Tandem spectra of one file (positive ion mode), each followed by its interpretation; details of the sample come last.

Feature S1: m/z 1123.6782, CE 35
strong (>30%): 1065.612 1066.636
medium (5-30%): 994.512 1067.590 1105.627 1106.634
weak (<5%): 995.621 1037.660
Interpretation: Tentatively Aureobasidin A, CCC(C)C1NC(=O)C2CCCN2C(=O)C(Cc2ccccc2)N(C)C(=O)C(Cc2ccccc2)NC(=O)C(C(C)C)N(C)C(=O)C(C(C)CC)OC(=O)C(C(C)(C)O)N(C)C(=O)C(CC(C)C)NC(=O)C(C(C)C)N(C)C1=O or a related isomer (C60H92N8O11, [M+Na]+). This scan alone may not settle the call. Elutes at 46.6 min.
Chance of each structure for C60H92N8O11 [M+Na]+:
- Aureobasidin A, CCC(C)C1NC(=O)C2CCCN2C(=O)C(Cc2ccccc2)N(C)C(=O)C(Cc2ccccc2)NC(=O)C(C(C)C)N(C)C(=O)C(C(C)CC)OC(=O)C(C(C)(C)O)N(C)C(=O)C(CC(C)C)NC(=O)C(C(C)C)N(C)C1=O: 0.14
- other: 0.86

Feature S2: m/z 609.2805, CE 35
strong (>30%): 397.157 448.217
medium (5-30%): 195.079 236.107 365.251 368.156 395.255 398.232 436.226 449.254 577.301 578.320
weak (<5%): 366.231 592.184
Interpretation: Tentatively Reserpine, COC(=O)C1C2CC3c4[nH]c5cc(OC)ccc5c4CCN3CC2CC(OC(=O)c2cc(OC)c(OC)c(OC)c2)C1OC (C33H40N2O9, [M+H]+). This scan alone may not settle the call. Elutes at 46.6 min.
Chance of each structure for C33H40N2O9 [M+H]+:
- Reserpine, COC(=O)C1C2CC3c4[nH]c5cc(OC)ccc5c4CCN3CC2CC(OC(=O)c2cc(OC)c(OC)c(OC)c2)C1OC: 0.51
- Methoserpidine, COC(=O)C1C2CC3c4[nH]c5ccc(OC)cc5c4CCN3CC2CC(OC(=O)c2cc(OC)c(OC)c(OC)c2)C1OC: 0.15
- other: 0.34
Peaks:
- m/z 436.226 C30H30NO2+
- m/z 398.232 C24H32NO4+
- m/z 397.157 C18H25N2O8+
- m/z 236.107 C16H14NO+
- m/z 195.079 C14H11O+

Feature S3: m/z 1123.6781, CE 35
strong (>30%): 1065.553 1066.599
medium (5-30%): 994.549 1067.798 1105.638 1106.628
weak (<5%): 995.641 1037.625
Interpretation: Ion formula probably C60H92N8NaO11+. This scan alone may not settle the call. Elutes at 46.6 min.

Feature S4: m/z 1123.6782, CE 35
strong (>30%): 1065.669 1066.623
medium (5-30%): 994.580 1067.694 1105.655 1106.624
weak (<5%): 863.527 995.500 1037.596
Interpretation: Tentatively Aureobasidin A, CCC(C)C1NC(=O)C2CCCN2C(=O)C(Cc2ccccc2)N(C)C(=O)C(Cc2ccccc2)NC(=O)C(C(C)C)N(C)C(=O)C(C(C)CC)OC(=O)C(C(C)(C)O)N(C)C(=O)C(CC(C)C)NC(=O)C(C(C)C)N(C)C1=O or a related isomer (C60H92N8O11, [M+Na]+). This scan alone may not settle the call. Elutes at 46.6 min.
Chance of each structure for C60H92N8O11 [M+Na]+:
- Aureobasidin A, CCC(C)C1NC(=O)C2CCCN2C(=O)C(Cc2ccccc2)N(C)C(=O)C(Cc2ccccc2)NC(=O)C(C(C)C)N(C)C(=O)C(C(C)CC)OC(=O)C(C(C)(C)O)N(C)C(=O)C(CC(C)C)NC(=O)C(C(C)C)N(C)C1=O: 0.14
- other: 0.86
Peaks:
- m/z 1066.623 C57H85N7NaO11+ (C3H7N lost)

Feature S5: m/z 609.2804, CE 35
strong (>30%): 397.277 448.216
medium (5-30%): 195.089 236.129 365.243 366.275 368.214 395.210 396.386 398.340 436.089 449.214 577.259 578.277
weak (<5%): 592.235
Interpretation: Tentatively Reserpine, COC(=O)C1C2CC3c4[nH]c5cc(OC)ccc5c4CCN3CC2CC(OC(=O)c2cc(OC)c(OC)c(OC)c2)C1OC (C33H40N2O9, [M+H]+). This scan alone may not settle the call. Elutes at 46.6 min.
Chance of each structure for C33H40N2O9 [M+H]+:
- Reserpine, COC(=O)C1C2CC3c4[nH]c5cc(OC)ccc5c4CCN3CC2CC(OC(=O)c2cc(OC)c(OC)c(OC)c2)C1OC: 0.51
- Methoserpidine, COC(=O)C1C2CC3c4[nH]c5ccc(OC)cc5c4CCN3CC2CC(OC(=O)c2cc(OC)c(OC)c(OC)c2)C1OC: 0.15
- other: 0.34
Peaks:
- m/z 577.259 C32H37N2O8+ (CH4O lost)
- m/z 365.243 C20H33N2O4+
- m/z 236.129 C13H18NO3+

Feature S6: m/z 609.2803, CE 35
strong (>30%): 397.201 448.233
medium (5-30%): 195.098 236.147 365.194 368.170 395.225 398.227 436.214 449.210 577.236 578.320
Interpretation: Likely Reserpine, COC(=O)C1C2CC3c4[nH]c5cc(OC)ccc5c4CCN3CC2CC(OC(=O)c2cc(OC)c(OC)c(OC)c2)C1OC or a close isomer (C33H40N2O9, [M+H]+). This scan alone may not settle the call. Elutes at 46.7 min.
Chance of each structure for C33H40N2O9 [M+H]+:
- Reserpine, COC(=O)C1C2CC3c4[nH]c5cc(OC)ccc5c4CCN3CC2CC(OC(=O)c2cc(OC)c(OC)c(OC)c2)C1OC: 0.40
- Methoserpidine, COC(=O)C1C2CC3c4[nH]c5ccc(OC)cc5c4CCN3CC2CC(OC(=O)c2cc(OC)c(OC)c(OC)c2)C1OC: 0.19
- other: 0.41
Peaks:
- m/z 448.233 C24H34NO7+
- m/z 436.214 C26H30NO5+
- m/z 397.201 C24H29O5+
- m/z 368.170 C18H26NO7+
- m/z 236.147 C10H22NO5+
- m/z 195.098 C6H15N2O5+

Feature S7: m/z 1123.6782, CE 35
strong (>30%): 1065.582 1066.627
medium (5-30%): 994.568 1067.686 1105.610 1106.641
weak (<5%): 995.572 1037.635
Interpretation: Ion formula probably C60H92N8NaO11+. This scan alone may not settle the call. Much of the strong signal is not assigned to this ion. Elutes at 46.7 min.

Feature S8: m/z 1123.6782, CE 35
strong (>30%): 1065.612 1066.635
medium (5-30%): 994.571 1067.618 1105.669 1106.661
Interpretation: Tentatively Aureobasidin A, CCC(C)C1NC(=O)C2CCCN2C(=O)C(Cc2ccccc2)N(C)C(=O)C(Cc2ccccc2)NC(=O)C(C(C)C)N(C)C(=O)C(C(C)CC)OC(=O)C(C(C)(C)O)N(C)C(=O)C(CC(C)C)NC(=O)C(C(C)C)N(C)C1=O or a related isomer (C60H92N8O11, [M+Na]+). This scan alone may not settle the call. Elutes at 46.7 min.
Chance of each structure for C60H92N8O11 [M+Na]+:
- Aureobasidin A, CCC(C)C1NC(=O)C2CCCN2C(=O)C(Cc2ccccc2)N(C)C(=O)C(Cc2ccccc2)NC(=O)C(C(C)C)N(C)C(=O)C(C(C)CC)OC(=O)C(C(C)(C)O)N(C)C(=O)C(CC(C)C)NC(=O)C(C(C)C)N(C)C1=O: 0.14
- other: 0.86
Peaks:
- m/z 1106.661 C60H89N7NaO11+ (NH3 lost)
- m/z 1105.669 C60H90N8NaO10+ (H2O lost)

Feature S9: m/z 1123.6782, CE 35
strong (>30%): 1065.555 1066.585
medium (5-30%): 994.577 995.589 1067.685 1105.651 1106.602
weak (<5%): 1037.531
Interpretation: Ion formula probably C60H92N8NaO11+. This scan alone may not settle the call. Much of the strong signal is not assigned to this ion. Elutes at 46.7 min.

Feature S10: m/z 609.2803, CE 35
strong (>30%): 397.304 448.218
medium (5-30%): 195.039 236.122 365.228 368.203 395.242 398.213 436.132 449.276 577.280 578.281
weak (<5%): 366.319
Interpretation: Tentatively Reserpine, COC(=O)C1C2CC3c4[nH]c5cc(OC)ccc5c4CCN3CC2CC(OC(=O)c2cc(OC)c(OC)c(OC)c2)C1OC (C33H40N2O9, [M+H]+). This scan alone may not settle the call. Elutes at 46.7 min.
Chance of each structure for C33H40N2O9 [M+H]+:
- Reserpine, COC(=O)C1C2CC3c4[nH]c5cc(OC)ccc5c4CCN3CC2CC(OC(=O)c2cc(OC)c(OC)c(OC)c2)C1OC: 0.50
- Methoserpidine, COC(=O)C1C2CC3c4[nH]c5ccc(OC)cc5c4CCN3CC2CC(OC(=O)c2cc(OC)c(OC)c(OC)c2)C1OC: 0.06
- other: 0.44
Peaks:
- m/z 398.213 C27H28NO2+
- m/z 368.203 C26H26NO+
- m/z 195.039 C8H7N2O4+

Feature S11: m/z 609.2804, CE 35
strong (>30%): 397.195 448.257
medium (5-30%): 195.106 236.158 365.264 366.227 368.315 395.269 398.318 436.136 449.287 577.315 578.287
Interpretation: Tentatively Reserpine, COC(=O)C1C2CC3c4[nH]c5cc(OC)ccc5c4CCN3CC2CC(OC(=O)c2cc(OC)c(OC)c(OC)c2)C1OC (C33H40N2O9, [M+H]+). This scan alone may not settle the call. Elutes at 46.7 min.
Chance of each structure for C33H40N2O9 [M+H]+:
- Reserpine, COC(=O)C1C2CC3c4[nH]c5cc(OC)ccc5c4CCN3CC2CC(OC(=O)c2cc(OC)c(OC)c(OC)c2)C1OC: 0.50
- Methoserpidine, COC(=O)C1C2CC3c4[nH]c5ccc(OC)cc5c4CCN3CC2CC(OC(=O)c2cc(OC)c(OC)c(OC)c2)C1OC: 0.21
- other: 0.29
Peaks:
- m/z 436.136 C24H22NO7+
- m/z 395.269 C25H35N2O2+
- m/z 366.227 C20H32NO5+

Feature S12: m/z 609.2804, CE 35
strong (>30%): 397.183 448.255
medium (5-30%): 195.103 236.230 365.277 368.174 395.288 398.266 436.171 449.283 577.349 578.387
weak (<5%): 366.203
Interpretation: Ion formula probably C33H41N2O9+. This scan alone may not settle the call. Elutes at 46.8 min.

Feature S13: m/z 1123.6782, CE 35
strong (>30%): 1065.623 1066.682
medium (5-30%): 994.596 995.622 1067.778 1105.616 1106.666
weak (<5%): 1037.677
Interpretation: Tentatively Aureobasidin A, CCC(C)C1NC(=O)C2CCCN2C(=O)C(Cc2ccccc2)N(C)C(=O)C(Cc2ccccc2)NC(=O)C(C(C)C)N(C)C(=O)C(C(C)CC)OC(=O)C(C(C)(C)O)N(C)C(=O)C(CC(C)C)NC(=O)C(C(C)C)N(C)C1=O or a related isomer (C60H92N8O11, [M+Na]+). This scan alone may not settle the call. Elutes at 46.8 min.
Chance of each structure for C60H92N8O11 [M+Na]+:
- Aureobasidin A, CCC(C)C1NC(=O)C2CCCN2C(=O)C(Cc2ccccc2)N(C)C(=O)C(Cc2ccccc2)NC(=O)C(C(C)C)N(C)C(=O)C(C(C)CC)OC(=O)C(C(C)(C)O)N(C)C(=O)C(CC(C)C)NC(=O)C(C(C)C)N(C)C1=O: 0.14
- other: 0.86
Peaks:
- m/z 1065.623 C58H86N6NaO11+ (C2H6N2 lost)
- m/z 1037.677 C57H90N8NaO8+ (C3H2O3 lost)

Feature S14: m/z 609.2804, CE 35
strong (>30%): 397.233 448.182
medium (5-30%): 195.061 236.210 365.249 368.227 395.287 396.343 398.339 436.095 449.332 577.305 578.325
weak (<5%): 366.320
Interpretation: Ion formula probably C33H41N2O9+. This scan alone may not settle the call. Elutes at 46.8 min.
Chance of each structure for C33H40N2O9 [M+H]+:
- Reserpine, COC(=O)C1C2CC3c4[nH]c5cc(OC)ccc5c4CCN3CC2CC(OC(=O)c2cc(OC)c(OC)c(OC)c2)C1OC: 0.23
- Methoserpidine, COC(=O)C1C2CC3c4[nH]c5ccc(OC)cc5c4CCN3CC2CC(OC(=O)c2cc(OC)c(OC)c(OC)c2)C1OC: 0.16
- COC(=O)C1C2CC3c4[nH]c5cc(CO)ccc5c4CCN3CC2CC(OC(=O)c2cc(OC)c(OC)c(OC)c2)C1OC: 0.03
- other: 0.58
Peaks:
- m/z 397.233 C20H33N2O6+
- m/z 365.249 C25H33O2+
- m/z 195.061 C5H11N2O6+

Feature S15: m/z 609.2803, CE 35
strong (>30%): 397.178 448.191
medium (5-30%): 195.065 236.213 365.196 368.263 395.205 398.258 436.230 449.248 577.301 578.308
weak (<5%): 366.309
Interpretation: Tentatively Reserpine, COC(=O)C1C2CC3c4[nH]c5cc(OC)ccc5c4CCN3CC2CC(OC(=O)c2cc(OC)c(OC)c(OC)c2)C1OC (C33H40N2O9, [M+H]+). Elutes at 46.8 min.
Chance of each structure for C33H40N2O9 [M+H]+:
- Reserpine, COC(=O)C1C2CC3c4[nH]c5cc(OC)ccc5c4CCN3CC2CC(OC(=O)c2cc(OC)c(OC)c(OC)c2)C1OC: 0.57
- Methoserpidine, COC(=O)C1C2CC3c4[nH]c5ccc(OC)cc5c4CCN3CC2CC(OC(=O)c2cc(OC)c(OC)c(OC)c2)C1OC: 0.25
- COc1ccc2c3c([nH]c2c1)C1CC2C(CC(OC(=O)c4cc(OC)c(OC)c(OC)c4)C(OC)C2OC(C)=O)CN1CC3: 0.03
- other: 0.15
Peaks:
- m/z 448.191 C30H26NO3+
- m/z 365.196 C20H29O6+
- m/z 195.065 C10H11O4+

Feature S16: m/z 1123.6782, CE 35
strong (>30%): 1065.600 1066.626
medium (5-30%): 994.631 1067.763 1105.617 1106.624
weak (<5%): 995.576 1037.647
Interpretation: Tentatively Aureobasidin A, CCC(C)C1NC(=O)C2CCCN2C(=O)C(Cc2ccccc2)N(C)C(=O)C(Cc2ccccc2)NC(=O)C(C(C)C)N(C)C(=O)C(C(C)CC)OC(=O)C(C(C)(C)O)N(C)C(=O)C(CC(C)C)NC(=O)C(C(C)C)N(C)C1=O or a related isomer (C60H92N8O11, [M+Na]+). This scan alone may not settle the call. Elutes at 46.8 min.
Chance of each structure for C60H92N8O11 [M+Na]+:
- Aureobasidin A, CCC(C)C1NC(=O)C2CCCN2C(=O)C(Cc2ccccc2)N(C)C(=O)C(Cc2ccccc2)NC(=O)C(C(C)C)N(C)C(=O)C(C(C)CC)OC(=O)C(C(C)(C)O)N(C)C(=O)C(CC(C)C)NC(=O)C(C(C)C)N(C)C1=O: 0.14
- other: 0.86
Peaks:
- m/z 1066.626 C57H85N7NaO11+ (C3H7N lost)
- m/z 1065.600 C56H82N8NaO11+ (C4H10 lost)
- m/z 994.631 C55H85N7NaO8+

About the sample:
Study organism: Cucurbita maxima
Instrument: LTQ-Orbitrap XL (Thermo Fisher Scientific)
Sample: isolate: KDRI2022_SE67_CM0001; organism: Cucurbita maxima; treatment: raw; tissue: fruit
Data set: LC-MS analysis of boiled squash
